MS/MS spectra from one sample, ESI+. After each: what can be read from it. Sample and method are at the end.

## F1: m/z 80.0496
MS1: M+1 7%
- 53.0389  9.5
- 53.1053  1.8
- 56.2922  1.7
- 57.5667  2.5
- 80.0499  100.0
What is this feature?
The ion is C5H6N+. A better scan would help confirm this. Estimated probability 0.98. Elutes at 8.4 min. Collision energy 35.
Annotated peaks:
- 80.0499 precursor
- 53.0389 C4H5+ loss of HCN

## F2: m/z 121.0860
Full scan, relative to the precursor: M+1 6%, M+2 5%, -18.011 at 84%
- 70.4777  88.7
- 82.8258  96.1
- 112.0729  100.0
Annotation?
Tentative composition C5H13O3+. A better scan would help confirm this. Much of the strong signal is not assigned to this ion. Elutes at 8.4 min. Collision energy 35.

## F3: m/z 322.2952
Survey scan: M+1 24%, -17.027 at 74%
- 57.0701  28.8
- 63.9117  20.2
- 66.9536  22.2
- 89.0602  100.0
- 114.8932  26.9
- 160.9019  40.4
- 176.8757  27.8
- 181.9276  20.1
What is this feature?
No annotation. Elutes at 8.4 min. Collision energy 35.

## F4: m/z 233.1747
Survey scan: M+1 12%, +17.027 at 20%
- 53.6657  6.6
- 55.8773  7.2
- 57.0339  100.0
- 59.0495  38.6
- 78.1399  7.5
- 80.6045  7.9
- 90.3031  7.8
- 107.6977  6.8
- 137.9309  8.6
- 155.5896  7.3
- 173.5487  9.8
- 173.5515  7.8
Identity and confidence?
The ion is C12H25O4+. Estimated probability 0.97. Elutes at 8.5 min. Collision energy 35.
Annotated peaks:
- 59.0495 C3H7O+
- 57.0339 C3H5O+
Structure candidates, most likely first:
- 0.05 Tetrapropylene glycol, CC(O)COC(C)COC(C)COC(C)CO as [M+H-H2O]+
- 0.04 3-[3-(3-prop-2-enoxypropoxy)propoxy]propan-1-ol, C=CCOCCCOCCCOCCCO as [M+H]+
- 0.04 CC=COC(C)COCC(C)OCC(C)O as [M+H]+ (in silico)
- 0.87 none of these

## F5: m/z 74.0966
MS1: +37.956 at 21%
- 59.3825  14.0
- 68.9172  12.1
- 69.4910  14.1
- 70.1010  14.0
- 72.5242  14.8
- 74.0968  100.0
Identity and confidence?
The ion is C4H12N+. A better scan would help confirm this. Elutes at 8.5 min. Collision energy 35.

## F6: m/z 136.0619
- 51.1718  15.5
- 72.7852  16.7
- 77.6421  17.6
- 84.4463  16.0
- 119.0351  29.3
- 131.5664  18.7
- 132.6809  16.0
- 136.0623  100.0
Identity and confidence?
The ion is C5H6N5+. A better scan would help confirm this. Elutes at 8.5 min. Collision energy 35.

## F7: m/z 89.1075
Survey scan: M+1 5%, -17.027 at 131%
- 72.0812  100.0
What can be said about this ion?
C4H13N2+; most likely C4H12N2 as [M+H]+. No structure assigned. Likely class: Organonitrogen compounds. Estimated probability 0.83. Elutes at 8.5 min. Collision energy 35.
Annotated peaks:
- 72.0812 C4H10N+ loss of NH3
Structure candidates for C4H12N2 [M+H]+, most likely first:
- 0.30 Putrescine, NCCCCN
- 0.05 1,1-Dimethylethylenediamine, CN(C)CCN
- 0.03 N-Ethylethylenediamine, CCNCCN
- 0.62 none of these

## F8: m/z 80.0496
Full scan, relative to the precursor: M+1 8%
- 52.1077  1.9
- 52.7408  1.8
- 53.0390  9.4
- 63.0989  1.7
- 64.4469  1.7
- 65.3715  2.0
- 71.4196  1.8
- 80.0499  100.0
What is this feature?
The ion is C5H6N+. A better scan would help confirm this. Elutes at 8.5 min. Collision energy 35.

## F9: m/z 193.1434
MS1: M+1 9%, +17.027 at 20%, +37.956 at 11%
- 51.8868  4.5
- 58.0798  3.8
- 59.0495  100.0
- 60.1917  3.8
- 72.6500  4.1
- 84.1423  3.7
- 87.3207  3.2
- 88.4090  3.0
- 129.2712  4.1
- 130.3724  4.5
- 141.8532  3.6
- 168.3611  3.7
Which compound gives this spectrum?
The ion is C9H21O4+. Estimated probability 0.97. Elutes at 8.5 min. Collision energy 35.
Annotated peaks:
- 59.0495 C3H7O+

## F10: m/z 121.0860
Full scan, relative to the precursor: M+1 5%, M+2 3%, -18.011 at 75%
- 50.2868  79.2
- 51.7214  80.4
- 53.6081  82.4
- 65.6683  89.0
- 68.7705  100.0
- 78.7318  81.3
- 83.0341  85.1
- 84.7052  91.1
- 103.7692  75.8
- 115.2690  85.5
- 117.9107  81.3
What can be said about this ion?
Tentative composition C5H13O3+. A better scan would help confirm this. Much of the strong signal is not assigned to this ion. Elutes at 8.5 min. Collision energy 35.

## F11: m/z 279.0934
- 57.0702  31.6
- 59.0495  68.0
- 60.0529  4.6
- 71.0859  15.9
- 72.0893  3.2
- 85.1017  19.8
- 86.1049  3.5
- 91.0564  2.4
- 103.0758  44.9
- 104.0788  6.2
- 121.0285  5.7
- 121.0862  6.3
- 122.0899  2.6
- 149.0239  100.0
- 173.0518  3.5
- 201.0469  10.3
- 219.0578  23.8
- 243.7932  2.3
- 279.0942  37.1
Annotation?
Tentative composition C18H16OP+. The spectrum may be mixed. Elutes at 8.5 min. Collision energy 35.

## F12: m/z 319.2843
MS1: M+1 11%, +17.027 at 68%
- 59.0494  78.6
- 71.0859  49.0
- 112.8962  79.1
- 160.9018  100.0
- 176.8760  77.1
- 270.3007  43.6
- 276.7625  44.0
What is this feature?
Tentative composition C18H39O4+. This ion alone may not settle the call. Much of the strong signal is not assigned to this ion. Elutes at 8.5 min. Collision energy 35.

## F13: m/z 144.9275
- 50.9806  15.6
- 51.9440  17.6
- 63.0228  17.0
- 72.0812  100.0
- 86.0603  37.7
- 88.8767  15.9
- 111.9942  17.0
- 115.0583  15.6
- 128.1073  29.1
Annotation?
Not annotated. Elutes at 8.5 min. Collision energy 35.

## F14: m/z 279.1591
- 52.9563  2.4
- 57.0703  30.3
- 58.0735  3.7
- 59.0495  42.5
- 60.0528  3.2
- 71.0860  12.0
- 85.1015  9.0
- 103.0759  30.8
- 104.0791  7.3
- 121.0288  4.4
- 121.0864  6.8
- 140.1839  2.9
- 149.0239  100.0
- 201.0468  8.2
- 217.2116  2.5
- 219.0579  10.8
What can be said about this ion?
C16H23O4+; most likely C16H22O4 as [M+H]+. No structure assigned. Likely class: Benzene and substituted derivatives. Estimated probability 0.79. The spectrum may be mixed. Elutes at 8.5 min. Collision energy 35.
Annotated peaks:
- 149.0239 C8H5O3+
- 121.0864 C5H13O3+
- 121.0288 C7H5O2+
- 103.0759 C5H11O2+
- 85.1015 C6H13+
- 71.0860 C5H11+
- 59.0495 C3H7O+
- 57.0703 C4H9+
Structure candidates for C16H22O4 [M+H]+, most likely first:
- 0.21 Octyl hydrogen phthalate, CCCCCCCCOC(=O)c1ccccc1C(=O)O
- 0.08 Diisobutyl phthalate, CC(C)COC(=O)c1ccccc1C(=O)OCC(C)C
- 0.06 Dibutyl phthalate, CCCCOC(=O)c1ccccc1C(=O)OCCCC
- 0.65 none of these

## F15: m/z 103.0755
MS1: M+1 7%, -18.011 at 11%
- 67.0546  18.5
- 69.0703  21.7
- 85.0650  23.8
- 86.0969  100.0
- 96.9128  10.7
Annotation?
Mass differences fit H2O to 85.0650, 2 H2O to 67.0546. Elutes at 8.5 min. Collision energy 35.

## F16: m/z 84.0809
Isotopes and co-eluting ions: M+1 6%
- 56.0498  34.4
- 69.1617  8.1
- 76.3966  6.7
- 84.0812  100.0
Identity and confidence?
The ion is C5H10N+. A better scan would help confirm this. Estimated probability 0.98. Elutes at 8.5 min. Collision energy 35.
Annotated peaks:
- 84.0812 precursor
- 56.0498 C3H6N+ loss of C2H4
Structure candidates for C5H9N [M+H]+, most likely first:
- 0.14 Pentanenitrile, CCCCC#N
- 0.05 2-Methylbutyronitrile, CCC(C)C#N
- 0.81 none of these

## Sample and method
Source: Vibrio cholerae
Mass spectrometer: Thermo Fusion Orbitrap
Method: hilic pos
Material: bacterial cells
Strain: N16961 background
This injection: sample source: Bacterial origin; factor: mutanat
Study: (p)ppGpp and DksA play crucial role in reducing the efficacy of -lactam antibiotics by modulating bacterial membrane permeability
